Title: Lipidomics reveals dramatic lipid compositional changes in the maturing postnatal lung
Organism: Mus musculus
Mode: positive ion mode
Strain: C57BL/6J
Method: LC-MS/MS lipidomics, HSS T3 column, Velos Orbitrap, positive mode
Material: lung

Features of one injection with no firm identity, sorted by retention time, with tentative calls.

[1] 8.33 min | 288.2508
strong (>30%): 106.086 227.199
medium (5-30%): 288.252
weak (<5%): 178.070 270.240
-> Likely Lauryl diethanolamide, CCCCCCCCCCCC(=O)N(CCO)CCO or a close isomer (C16H33NO3, [M+H]+). Likely class: Fatty Acyls.
Assigned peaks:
  288.252 = precursor
  270.240 = C16H32NO2+ (H2O lost)
  227.199 = C14H27O2+ (C2H7NO lost)
  106.086 = C4H12NO2+
Candidates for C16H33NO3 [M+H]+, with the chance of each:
  43% Lauryl diethanolamide, CCCCCCCCCCCC(=O)N(CCO)CCO
  57% something else

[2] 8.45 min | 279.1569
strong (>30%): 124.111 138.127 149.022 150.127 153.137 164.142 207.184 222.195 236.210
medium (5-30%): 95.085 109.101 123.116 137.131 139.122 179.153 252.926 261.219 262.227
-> Tentative composition C16H23O4+.

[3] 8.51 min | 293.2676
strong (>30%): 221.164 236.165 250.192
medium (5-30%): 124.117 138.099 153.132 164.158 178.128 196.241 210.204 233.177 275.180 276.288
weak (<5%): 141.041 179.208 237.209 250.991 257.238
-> Composition C17H33N4+; not identified further. This scan alone may not settle the call. Some main peaks are unassigned, so the spectrum may be mixed.

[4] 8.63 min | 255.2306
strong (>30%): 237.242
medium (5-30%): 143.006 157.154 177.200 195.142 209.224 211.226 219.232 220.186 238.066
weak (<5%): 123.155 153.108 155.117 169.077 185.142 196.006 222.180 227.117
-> Composition C16H31O2+; not identified further. This scan alone may not settle the call. Some main peaks are unassigned, so the spectrum may be mixed.

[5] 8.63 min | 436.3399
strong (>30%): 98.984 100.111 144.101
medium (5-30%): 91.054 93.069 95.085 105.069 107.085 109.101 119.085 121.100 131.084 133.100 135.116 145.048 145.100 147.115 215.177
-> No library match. No confident formula. By mass alone: 147.115 C11H15+, 145.100 C11H13+, 144.101 C7H14NO2+, 135.116 C10H15+, 133.100 C10H13+, 121.100 C9H13+, 119.085 C9H11+, 109.101 C8H13+, 107.085 C8H11+, 105.069 C8H9+, 100.111 C6H14N+, 95.085 C7H11+, 93.069 C7H9+, 91.054 C7H7+.

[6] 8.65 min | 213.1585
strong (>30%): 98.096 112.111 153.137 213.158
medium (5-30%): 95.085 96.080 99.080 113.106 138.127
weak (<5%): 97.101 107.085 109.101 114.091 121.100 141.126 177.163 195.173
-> Likely formula C11H20N2O2 ([M+H]+, ion C11H21N2O2+).
Assigned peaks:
  213.158 = precursor
  153.137 = C9H17N2+ (C2H4O2 lost)
  138.127 = C9H16N+ (C2H5NO2 lost)
  113.106 = C6H13N2+
  112.111 = C7H14N+
  99.080 = C6H11O+
  98.096 = C6H12N+
  96.080 = C6H10N+
  95.085 = C7H11+

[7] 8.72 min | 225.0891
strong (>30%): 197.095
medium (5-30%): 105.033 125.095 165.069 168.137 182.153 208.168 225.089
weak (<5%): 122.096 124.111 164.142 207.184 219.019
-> Tentative composition C15H13O2+. The call may need more than this one scan.
Assigned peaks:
  225.089 = precursor
  197.095 = C14H13O+ (CO lost)
  165.069 = C13H9+ (C2H4O2 lost)
  105.033 = C7H5O+
Candidates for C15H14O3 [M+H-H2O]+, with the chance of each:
  35% methyl 2-hydroxy-2,2-diphenylacetate, COC(=O)C(O)(c1ccccc1)c1ccccc1
  65% something else

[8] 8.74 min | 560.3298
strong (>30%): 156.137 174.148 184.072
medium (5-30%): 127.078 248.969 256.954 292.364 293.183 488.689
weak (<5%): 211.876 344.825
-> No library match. No confident formula. By mass alone: 174.148 C9H20NO2+, 156.137 C9H18NO+.

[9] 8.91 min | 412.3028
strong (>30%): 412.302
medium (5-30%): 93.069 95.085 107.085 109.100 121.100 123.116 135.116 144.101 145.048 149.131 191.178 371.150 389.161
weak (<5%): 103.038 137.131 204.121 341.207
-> Tentative composition C23H42NO5+.
Assigned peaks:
  412.302 = precursor
  204.121 = C9H18NO4+
  191.178 = C14H23+
  149.131 = C11H17+
  145.048 = C6H9O4+
  144.101 = C7H14NO2+
  137.131 = C10H17+
  135.116 = C10H15+
  123.116 = C9H15+
  121.100 = C9H13+
  109.100 = C8H13+
  107.085 = C8H11+
  103.038 = C4H7O3+
  95.085 = C7H11+
  93.069 = C7H9+

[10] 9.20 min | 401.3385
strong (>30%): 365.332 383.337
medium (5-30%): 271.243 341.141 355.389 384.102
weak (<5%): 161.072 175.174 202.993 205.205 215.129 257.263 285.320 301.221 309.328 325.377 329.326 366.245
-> Composition C27H45O2+; not identified further. This scan alone may not settle the call. Some main peaks are unassigned, so the spectrum may be mixed.

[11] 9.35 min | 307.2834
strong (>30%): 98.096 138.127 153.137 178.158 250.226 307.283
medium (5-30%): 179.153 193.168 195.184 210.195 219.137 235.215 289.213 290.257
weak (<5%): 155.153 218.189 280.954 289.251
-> Tentatively CCC1CC(=NN=C2CC(C)(C)NC(C)(C)C2)CC(C)(C)N1 or a related isomer (C18H34N4, [M+H]+).
Assigned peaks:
  307.283 = precursor
  290.257 = C18H32N3+ (NH3 lost)
  250.226 = C15H28N3+ (C3H7N lost)
  235.215 = C15H27N2+ (C3H8N2 lost)
  218.189 = C15H24N+ (C3H11N3 lost)
  210.195 = C12H24N3+ (C6H11N lost)
  195.184 = C12H23N2+
  193.168 = C12H21N2+
  179.153 = C11H19N2+
  178.158 = C12H20N+
  155.153 = C9H19N2+
  153.137 = C9H17N2+
  138.127 = C9H16N+
  98.096 = C6H12N+
Candidates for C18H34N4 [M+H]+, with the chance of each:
  22% CC1(C)CC(=NN=C2CC(C)(C)NC(C)(C)C2)CC(C)(C)N1
  9% CCC1CC(=NN=C2CC(C)(C)NC(C)(C)C2)CC(C)(C)N1
  69% something else

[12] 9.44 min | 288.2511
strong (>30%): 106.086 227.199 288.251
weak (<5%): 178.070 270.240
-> Likely Lauryl diethanolamide, CCCCCCCCCCCC(=O)N(CCO)CCO or a close isomer (C16H33NO3, [M+H]+). Likely class: Fatty Acyls.
Assigned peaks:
  288.251 = precursor
  227.199 = C14H27O2+ (C2H7NO lost)
  106.086 = C4H12NO2+
Candidates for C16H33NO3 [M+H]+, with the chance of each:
  43% Lauryl diethanolamide, CCCCCCCCCCCC(=O)N(CCO)CCO
  57% something else

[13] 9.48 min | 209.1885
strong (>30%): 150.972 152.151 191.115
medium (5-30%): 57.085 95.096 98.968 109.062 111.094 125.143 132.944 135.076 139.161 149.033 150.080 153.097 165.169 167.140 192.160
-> Composition C14H25O+; not identified further. This scan alone may not settle the call. Some main peaks are unassigned, so the spectrum may be mixed.

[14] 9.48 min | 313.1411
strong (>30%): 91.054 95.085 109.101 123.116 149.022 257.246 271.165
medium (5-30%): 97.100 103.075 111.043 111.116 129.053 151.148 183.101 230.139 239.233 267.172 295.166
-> Tentative composition C19H21O4+. The call may need more than this one scan.
Assigned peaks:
  183.101 = C10H15O3+
  149.022 = C8H5O3+
  129.053 = C6H9O3+
  123.116 = C9H15+
  111.116 = C8H15+
  111.043 = C6H7O2+
  109.101 = C8H13+
  103.075 = C5H11O2+
  97.100 = C7H13+
  95.085 = C7H11+
  91.054 = C7H7+

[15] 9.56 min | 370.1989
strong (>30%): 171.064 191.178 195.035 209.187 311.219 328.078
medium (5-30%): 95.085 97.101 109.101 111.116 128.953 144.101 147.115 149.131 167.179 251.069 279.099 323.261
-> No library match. No confident formula. By mass alone: 167.179 C12H23+, 147.115 C11H15+, 144.101 C7H14NO2+, 111.116 C8H15+, 109.101 C8H13+, 97.101 C7H13+, 95.085 C7H11+.

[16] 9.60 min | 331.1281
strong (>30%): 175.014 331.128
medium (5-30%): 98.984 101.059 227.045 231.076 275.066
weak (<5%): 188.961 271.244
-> Tentative composition C15H24O6P+.
Assigned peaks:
  331.128 = precursor
  275.066 = C11H16O6P+ (C4H8 lost)
  231.076 = C10H16O4P+
  227.045 = C10H12O4P+
  175.014 = C6H8O4P+
  101.059 = C5H9O2+
  98.984 = H4O4P+
Candidates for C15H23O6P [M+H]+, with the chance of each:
  15% CCCCOP(=O)(OCC1(CO)COC1)Oc1ccccc1 (in silico)
  85% something else

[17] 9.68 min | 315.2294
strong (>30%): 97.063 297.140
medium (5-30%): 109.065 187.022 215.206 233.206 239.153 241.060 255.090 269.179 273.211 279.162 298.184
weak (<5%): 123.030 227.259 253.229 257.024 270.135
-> Composition C21H31O2+; not identified further. This scan alone may not settle the call. Some main peaks are unassigned, so the spectrum may be mixed.

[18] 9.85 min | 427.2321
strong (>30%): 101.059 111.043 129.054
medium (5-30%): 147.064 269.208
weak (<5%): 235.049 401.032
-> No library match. No confident formula. By mass alone: 129.054 C6H9O3+, 111.043 C6H7O2+, 101.059 C5H9O2+.

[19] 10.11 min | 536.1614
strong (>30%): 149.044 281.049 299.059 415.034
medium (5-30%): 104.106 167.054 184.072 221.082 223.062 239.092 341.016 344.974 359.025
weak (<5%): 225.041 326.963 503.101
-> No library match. No confident formula. By mass alone: 149.044 C5H9O5+, 104.106 C5H14NO+.

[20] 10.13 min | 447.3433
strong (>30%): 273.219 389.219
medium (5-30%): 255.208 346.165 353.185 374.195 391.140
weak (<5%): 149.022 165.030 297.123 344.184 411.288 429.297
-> Tentative composition C28H47O4+. The call may need more than this one scan.
Assigned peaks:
  273.219 = C19H29O+
  255.208 = C19H27+

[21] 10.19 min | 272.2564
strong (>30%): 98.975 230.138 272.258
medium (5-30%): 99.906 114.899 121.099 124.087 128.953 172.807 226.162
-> Tentative composition C16H34NO2+.

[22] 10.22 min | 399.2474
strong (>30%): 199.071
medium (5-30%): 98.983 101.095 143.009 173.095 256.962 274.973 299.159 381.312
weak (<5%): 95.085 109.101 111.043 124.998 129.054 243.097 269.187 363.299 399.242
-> Likely Tri(butoxyethyl)phosphate, CCCCOCCOP(=O)(OCCOCCCC)OCCOCCCC or a close isomer (C18H39O7P, [M+H]+). Likely class: Organic phosphoric acids and derivatives.
Assigned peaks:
  299.159 = C12H28O6P+
  199.071 = C6H16O5P+
  173.095 = C12H13O+
  143.009 = C2H8O5P+
  124.998 = C2H6O4P+
  109.101 = C8H13+
  101.095 = C6H13O+
  98.983 = H4O4P+
Candidates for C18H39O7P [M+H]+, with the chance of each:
  44% Tri(butoxyethyl)phosphate, CCCCOCCOP(=O)(OCCOCCCC)OCCOCCCC
  56% something else

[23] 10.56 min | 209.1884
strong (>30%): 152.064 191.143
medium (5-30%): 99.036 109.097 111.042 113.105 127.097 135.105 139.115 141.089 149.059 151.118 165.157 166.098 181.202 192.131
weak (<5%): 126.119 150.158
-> Composition C14H25O+; not identified further. This scan alone may not settle the call. Some main peaks are unassigned, so the spectrum may be mixed.

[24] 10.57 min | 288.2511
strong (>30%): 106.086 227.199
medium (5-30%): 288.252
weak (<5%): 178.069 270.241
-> Likely Lauryl diethanolamide, CCCCCCCCCCCC(=O)N(CCO)CCO or a close isomer (C16H33NO3, [M+H]+).
Assigned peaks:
  288.252 = precursor
  270.241 = C16H32NO2+ (H2O lost)
  227.199 = C14H27O2+ (C2H7NO lost)
  106.086 = C4H12NO2+
Candidates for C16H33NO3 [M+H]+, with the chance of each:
  43% Lauryl diethanolamide, CCCCCCCCCCCC(=O)N(CCO)CCO
  57% something else

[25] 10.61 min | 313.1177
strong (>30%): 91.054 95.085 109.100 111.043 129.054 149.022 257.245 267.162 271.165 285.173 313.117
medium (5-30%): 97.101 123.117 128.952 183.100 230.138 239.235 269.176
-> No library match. No confident formula. By mass alone: 129.054 C6H9O3+, 123.117 C9H15+, 111.043 C6H7O2+, 109.100 C8H13+, 97.101 C7H13+, 95.085 C7H11+, 91.054 C7H7+.
